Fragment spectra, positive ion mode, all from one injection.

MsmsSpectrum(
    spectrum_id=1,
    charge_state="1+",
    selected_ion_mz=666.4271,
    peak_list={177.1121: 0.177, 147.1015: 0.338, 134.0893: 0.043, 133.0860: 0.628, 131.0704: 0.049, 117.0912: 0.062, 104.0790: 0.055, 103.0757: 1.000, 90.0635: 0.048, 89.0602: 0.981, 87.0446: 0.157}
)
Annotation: Likely COCCOCCOCCOCCOCCOCCOCCOCCOCCOCCOCCOCCOCCOCCO (C29H60O15, [M+NH4]+). Class: Organooxygen compounds. Confidence 0.72. Retention 3.0 min.
Possible structures for C29H60O15 [M+NH4]+ (probability): COCCOCCOCCOCCOCCOCCOCCOCCOCCOCCOCCOCCOCCOCCO (0.72); something else (0.28)
Peak assignments: 177.1121 C8H17O4+; 147.1015 C7H15O3+ from *CCOCCOCCOC; 131.0704 C6H11O3+; 117.0912 C6H13O2+; 103.0757 C5H11O2+ from *CCOCCOC; 89.0602 C4H9O2+; 87.0446 C4H7O2+

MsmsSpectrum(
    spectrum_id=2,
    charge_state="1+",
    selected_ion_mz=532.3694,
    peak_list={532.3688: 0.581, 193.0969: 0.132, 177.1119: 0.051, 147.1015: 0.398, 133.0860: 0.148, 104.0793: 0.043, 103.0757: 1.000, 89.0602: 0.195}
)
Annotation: Tentative composition C24H54NO11+. Confidence 0.54. Retention 3.0 min.
Possible structures for C24H50O11 [M+NH4]+ (probability): COCCOCCOCCOCCOCCOCCOCCOCCOCCOCCOC(C)C (0.38); something else (0.62)
Peak assignments: 532.3688 C24H54NO11+ precursor; 177.1119 C8H17O4+; 147.1015 C7H15O3+; 103.0757 C5H11O2+; 89.0602 C4H9O2+

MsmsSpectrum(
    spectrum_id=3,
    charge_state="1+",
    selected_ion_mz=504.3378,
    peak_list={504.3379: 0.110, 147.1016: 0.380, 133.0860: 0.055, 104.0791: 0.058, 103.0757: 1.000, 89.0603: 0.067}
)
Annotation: Likely formula C22H46O11 ([M+NH4]+, ion C22H50NO11+). Class: Organooxygen compounds. Confidence 0.95. Retention 3.0 min.
Possible structures for C22H46O11 [M+NH4]+ (probability): COCCOCCOCCOCCOCCOCCOCCOCCOCCOCCOC (0.27); something else (0.73)
Peak assignments: 504.3379 C22H50NO11+ precursor; 147.1016 C7H15O3+; 103.0757 C5H11O2+; 89.0603 C4H9O2+

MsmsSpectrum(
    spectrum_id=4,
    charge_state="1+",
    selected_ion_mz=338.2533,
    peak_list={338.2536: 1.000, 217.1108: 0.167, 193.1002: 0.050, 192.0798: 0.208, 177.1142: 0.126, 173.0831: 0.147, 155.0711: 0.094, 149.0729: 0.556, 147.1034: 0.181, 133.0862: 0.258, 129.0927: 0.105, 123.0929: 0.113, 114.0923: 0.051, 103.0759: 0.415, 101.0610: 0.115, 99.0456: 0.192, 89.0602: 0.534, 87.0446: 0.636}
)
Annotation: Tentative composition C16H36NO6+. A better scan would help confirm this. Confidence 0.70. Retention 3.0 min.
Peak assignments: 338.2536 C16H36NO6+ precursor; 103.0759 C5H11O2+; 101.0610 C5H9O2+; 89.0602 C4H9O2+; 87.0446 C4H7O2+

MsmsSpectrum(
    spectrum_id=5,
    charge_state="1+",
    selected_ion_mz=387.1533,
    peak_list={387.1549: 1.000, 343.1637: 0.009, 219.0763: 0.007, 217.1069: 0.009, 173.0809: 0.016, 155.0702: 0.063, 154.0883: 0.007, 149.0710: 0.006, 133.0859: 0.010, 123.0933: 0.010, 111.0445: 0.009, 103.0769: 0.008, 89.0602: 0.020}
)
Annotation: Tentative composition C18H24N2NaO6+. This ion alone may not settle the call. Confidence 0.68. Retention 3.0 min.
Peak assignments: 387.1549 C18H24N2NaO6+ precursor; 343.1637 C17H24N2NaO4+ loss of CO2; 219.0763 C11H11N2O3+; 217.1069 C10H17O5+; 149.0710 C8H9N2O+; 111.0445 C6H7O2+; 89.0602 C4H9O2+

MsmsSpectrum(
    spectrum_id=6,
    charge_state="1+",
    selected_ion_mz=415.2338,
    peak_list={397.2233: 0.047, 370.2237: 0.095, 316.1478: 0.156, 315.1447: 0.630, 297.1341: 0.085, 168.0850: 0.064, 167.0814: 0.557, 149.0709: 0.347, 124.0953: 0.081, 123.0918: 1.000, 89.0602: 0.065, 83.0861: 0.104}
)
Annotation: Tentative composition C22H31N4O4+. Confidence 0.78. Retention 3.0 min.
Peak assignments: 397.2233 C22H29N4O3+ loss of H2O; 315.1447 C16H19N4O3+; 297.1341 C16H17N4O2+; 167.0814 C8H11N2O2+; 149.0709 C8H9N2O+; 123.0918 C7H11N2+; 83.0861 C6H11+

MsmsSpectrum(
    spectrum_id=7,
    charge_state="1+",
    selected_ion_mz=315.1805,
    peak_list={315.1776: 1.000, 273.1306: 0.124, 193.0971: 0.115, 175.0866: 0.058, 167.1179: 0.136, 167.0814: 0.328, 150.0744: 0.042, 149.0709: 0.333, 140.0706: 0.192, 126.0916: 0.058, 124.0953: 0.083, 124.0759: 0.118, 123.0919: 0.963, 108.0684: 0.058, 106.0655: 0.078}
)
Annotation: Fragments with one fitting formula: 123.0919 C7H11N2+, 106.0655 C7H8N+. Retention 3.1 min.

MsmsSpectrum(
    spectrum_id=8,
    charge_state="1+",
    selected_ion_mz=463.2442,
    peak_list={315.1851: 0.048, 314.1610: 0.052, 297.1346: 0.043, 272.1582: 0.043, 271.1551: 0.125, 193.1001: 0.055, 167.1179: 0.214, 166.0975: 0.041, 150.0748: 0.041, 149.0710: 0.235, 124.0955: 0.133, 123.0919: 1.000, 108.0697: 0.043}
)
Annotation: Likely formula C25H30N6O3 ([M+H]+, ion C25H31N6O3+). Class: Benzene and substituted derivatives. Confidence 0.86. Retention 3.1 min.
Peak assignments: 315.1851 C22H23N2+; 314.1610 C16H20N5O2+; 297.1346 C16H17N4O2+; 271.1551 C15H19N4O+; 167.1179 C9H15N2O+; 166.0975 C8H12N3O+; 149.0710 C8H9N2O+; 123.0919 C7H11N2+

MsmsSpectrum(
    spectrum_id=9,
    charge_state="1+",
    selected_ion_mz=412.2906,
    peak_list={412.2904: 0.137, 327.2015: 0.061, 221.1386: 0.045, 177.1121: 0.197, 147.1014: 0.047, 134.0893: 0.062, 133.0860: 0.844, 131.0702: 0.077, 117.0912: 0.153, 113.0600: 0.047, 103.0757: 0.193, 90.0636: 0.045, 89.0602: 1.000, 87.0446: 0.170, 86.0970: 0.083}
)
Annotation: Tentative composition C19H42NO8+. Confidence 0.76. Retention 3.1 min.
Peak assignments: 412.2904 C19H42NO8+ precursor; 327.2015 C14H31O8+ loss of C5H11N; 221.1386 C10H21O5+; 177.1121 C8H17O4+; 147.1014 C7H15O3+; 131.0702 C6H11O3+; 117.0912 C6H13O2+; 113.0600 C6H9O2+; 103.0757 C5H11O2+; 89.0602 C4H9O2+; 87.0446 C4H7O2+

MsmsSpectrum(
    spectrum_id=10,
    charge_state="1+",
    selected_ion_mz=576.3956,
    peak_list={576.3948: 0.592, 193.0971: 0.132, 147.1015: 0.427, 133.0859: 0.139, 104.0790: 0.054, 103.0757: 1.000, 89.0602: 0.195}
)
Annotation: Likely formula C26H54O12 ([M+NH4]+, ion C26H58NO12+). Class: Organooxygen compounds. Confidence 0.76. Retention 3.1 min.
Possible structures for C26H54O12 [M+NH4]+ (probability): COCCOCCOCCOCCOCCOCCOCCOCCOCCOCCOCCOC(C)C (0.47); CCCOCCOCCOCCOCCOCCOCCOCCOCCOCCOCCOCCOC (0.10); CCOCCOCCOCCOCCOCCOCCOCCOCCOCCOCCOCCOCC (0.03); something else (0.40)
Peak assignments: 576.3948 C26H58NO12+ precursor; 147.1015 C7H15O3+; 103.0757 C5H11O2+; 89.0602 C4H9O2+

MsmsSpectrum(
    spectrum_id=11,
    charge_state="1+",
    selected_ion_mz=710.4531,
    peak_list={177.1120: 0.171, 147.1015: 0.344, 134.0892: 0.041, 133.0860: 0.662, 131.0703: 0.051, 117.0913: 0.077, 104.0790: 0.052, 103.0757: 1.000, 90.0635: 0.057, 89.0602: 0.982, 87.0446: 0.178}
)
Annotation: Tentatively COCCOCCOCCOCCOCCOCCOCCOCCOCCOCCOCCOCCOCCOCCOCCO (C31H64O16, [M+NH4]+). Class: Organooxygen compounds. Confidence 0.62. Retention 3.1 min.
Possible structures for C31H64O16 [M+NH4]+ (probability): COCCOCCOCCOCCOCCOCCOCCOCCOCCOCCOCCOCCOCCOCCOCCO (0.62); something else (0.38)
Peak assignments: 177.1120 C8H17O4+; 147.1015 C7H15O3+; 131.0703 C6H11O3+; 117.0913 C6H13O2+; 103.0757 C5H11O2+; 89.0602 C4H9O2+; 87.0446 C4H7O2+

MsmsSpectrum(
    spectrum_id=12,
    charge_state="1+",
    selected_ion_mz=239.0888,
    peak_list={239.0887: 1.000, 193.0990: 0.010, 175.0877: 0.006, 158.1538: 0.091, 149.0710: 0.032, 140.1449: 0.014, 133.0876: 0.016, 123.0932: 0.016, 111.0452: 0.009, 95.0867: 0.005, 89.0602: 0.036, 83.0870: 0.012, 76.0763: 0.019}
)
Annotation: Ion formula C10H16NaO5+; adduct and structure open. This ion alone may not settle the call. Retention 3.1 min.

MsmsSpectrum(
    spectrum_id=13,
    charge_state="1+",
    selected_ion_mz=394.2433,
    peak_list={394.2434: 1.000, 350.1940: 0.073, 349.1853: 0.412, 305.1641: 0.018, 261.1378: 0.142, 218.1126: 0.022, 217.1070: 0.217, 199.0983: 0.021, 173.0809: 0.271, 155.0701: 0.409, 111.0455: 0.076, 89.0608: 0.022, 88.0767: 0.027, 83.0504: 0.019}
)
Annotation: Tentative composition C18H36NO8+. A better scan would help confirm this. Confidence 0.78. Retention 3.1 min.
Peak assignments: 394.2434 C18H36NO8+ precursor; 349.1853 C16H29O8+ loss of C2H7N; 261.1378 C15H19NO3+•; 217.1070 C10H17O5+; 89.0608 C4H9O2+; 88.0767 C4H10NO+

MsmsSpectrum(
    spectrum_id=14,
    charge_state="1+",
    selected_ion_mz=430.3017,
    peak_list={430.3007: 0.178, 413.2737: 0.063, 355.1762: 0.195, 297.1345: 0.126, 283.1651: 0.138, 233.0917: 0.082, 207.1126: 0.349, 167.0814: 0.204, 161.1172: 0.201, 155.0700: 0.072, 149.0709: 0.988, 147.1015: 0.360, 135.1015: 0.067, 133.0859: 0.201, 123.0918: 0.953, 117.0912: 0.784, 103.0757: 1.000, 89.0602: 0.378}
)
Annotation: Likely formula C19H40O9 ([M+NH4]+, ion C19H44NO9+). Retention 3.1 min.

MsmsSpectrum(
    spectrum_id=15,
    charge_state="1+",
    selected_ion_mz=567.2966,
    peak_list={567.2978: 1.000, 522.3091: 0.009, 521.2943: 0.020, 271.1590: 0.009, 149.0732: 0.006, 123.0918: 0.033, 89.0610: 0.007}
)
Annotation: Tentative composition C24H48NaO13+. This ion alone may not settle the call. Retention 3.1 min.

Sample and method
Sample origin: Homo sapiens
Acquired on: Q Exactive
Study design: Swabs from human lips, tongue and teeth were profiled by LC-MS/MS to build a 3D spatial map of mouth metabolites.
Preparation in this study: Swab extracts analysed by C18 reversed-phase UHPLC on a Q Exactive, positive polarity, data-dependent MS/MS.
Method: C18 RP-UHPLC, Q Exactive, positive mode
Material: mouth swab
Data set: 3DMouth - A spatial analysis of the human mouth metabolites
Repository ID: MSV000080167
